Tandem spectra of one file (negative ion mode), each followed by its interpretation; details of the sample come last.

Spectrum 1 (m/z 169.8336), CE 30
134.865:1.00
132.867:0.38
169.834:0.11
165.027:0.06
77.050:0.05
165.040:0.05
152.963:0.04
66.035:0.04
Reads as inorganic or metal-containing ion. A better scan would help confirm this. It comes off at 10.2 min.

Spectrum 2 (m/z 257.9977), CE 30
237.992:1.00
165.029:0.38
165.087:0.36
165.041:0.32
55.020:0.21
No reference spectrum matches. No formula scored well. Neutral losses: HF to 237.992. It comes off at 10.2 min.

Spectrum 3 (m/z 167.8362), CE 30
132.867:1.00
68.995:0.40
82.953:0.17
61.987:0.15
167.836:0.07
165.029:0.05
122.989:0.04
Reads as inorganic or metal-containing ion. It comes off at 10.2 min.

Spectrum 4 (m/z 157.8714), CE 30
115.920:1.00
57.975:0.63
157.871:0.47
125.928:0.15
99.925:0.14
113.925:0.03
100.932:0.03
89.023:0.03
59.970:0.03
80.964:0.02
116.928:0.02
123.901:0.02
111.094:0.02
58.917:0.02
Reads as inorganic or metal-containing ion. The spectrum may be mixed. It comes off at 10.2 min.

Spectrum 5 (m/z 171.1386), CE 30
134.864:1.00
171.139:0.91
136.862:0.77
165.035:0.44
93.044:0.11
Ion formula probably C10H19O2-. A better scan would help confirm this. Much of the strong signal is not assigned to this ion. The spectrum may be mixed. It comes off at 10.2 min.

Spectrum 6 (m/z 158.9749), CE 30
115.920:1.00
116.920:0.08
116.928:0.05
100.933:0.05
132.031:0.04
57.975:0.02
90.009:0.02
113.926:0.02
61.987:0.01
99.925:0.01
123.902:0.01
Reads as inorganic or metal-containing ion. It comes off at 10.2 min.

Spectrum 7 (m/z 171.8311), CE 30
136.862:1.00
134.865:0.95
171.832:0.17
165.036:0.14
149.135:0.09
Reads as inorganic or metal-containing ion. The spectrum may be mixed. It comes off at 10.2 min.

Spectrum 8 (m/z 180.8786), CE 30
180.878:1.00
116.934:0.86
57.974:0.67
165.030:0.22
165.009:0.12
Reads as inorganic or metal-containing ion. It comes off at 10.2 min.

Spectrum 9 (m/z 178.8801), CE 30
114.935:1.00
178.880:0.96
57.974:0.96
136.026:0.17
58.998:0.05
Reads as inorganic or metal-containing ion. It comes off at 10.3 min.

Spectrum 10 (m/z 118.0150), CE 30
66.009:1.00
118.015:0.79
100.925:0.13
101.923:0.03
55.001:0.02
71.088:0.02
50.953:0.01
Ion formula C3H4NO4-; adduct and structure open. A better scan would help confirm this. It comes off at 10.2 min.

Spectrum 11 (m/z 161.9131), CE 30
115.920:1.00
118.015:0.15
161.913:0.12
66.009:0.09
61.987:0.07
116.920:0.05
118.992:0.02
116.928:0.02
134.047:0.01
Reads as inorganic or metal-containing ion. It comes off at 10.2 min.

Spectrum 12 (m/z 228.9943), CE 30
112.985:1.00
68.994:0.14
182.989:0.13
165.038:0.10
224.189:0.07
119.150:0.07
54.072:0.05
Ion formula probably C4H3F6O4-. A better scan would help confirm this. It comes off at 10.2 min.

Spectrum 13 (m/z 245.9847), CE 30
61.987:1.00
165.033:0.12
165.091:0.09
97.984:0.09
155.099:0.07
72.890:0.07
Reads as inorganic or metal-containing ion. It comes off at 10.2 min.

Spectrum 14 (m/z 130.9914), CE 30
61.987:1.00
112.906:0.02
Reads as inorganic or metal-containing ion. A better scan would help confirm this. It comes off at 10.3 min.

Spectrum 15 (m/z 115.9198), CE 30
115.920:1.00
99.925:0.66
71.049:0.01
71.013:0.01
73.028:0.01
Reads as inorganic or metal-containing ion. A better scan would help confirm this. It comes off at 10.3 min.

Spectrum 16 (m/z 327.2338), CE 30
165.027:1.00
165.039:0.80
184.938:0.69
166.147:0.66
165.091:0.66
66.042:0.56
Ion formula C22H31O2-; adduct and structure open. A better scan would help confirm this. Much of the strong signal is not assigned to this ion. It comes off at 10.2 min.

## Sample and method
Species: Homo sapiens
MS platform: Thermo Q Exactive Orbitrap
Strain: 5637 bladder cancer cell line
Method: negative mode, reversed phase
Time: 24 h
Material: cultured cells
Sample: treatment: Hypoxia plus glucose restriction; sample source: T24 cells
Study: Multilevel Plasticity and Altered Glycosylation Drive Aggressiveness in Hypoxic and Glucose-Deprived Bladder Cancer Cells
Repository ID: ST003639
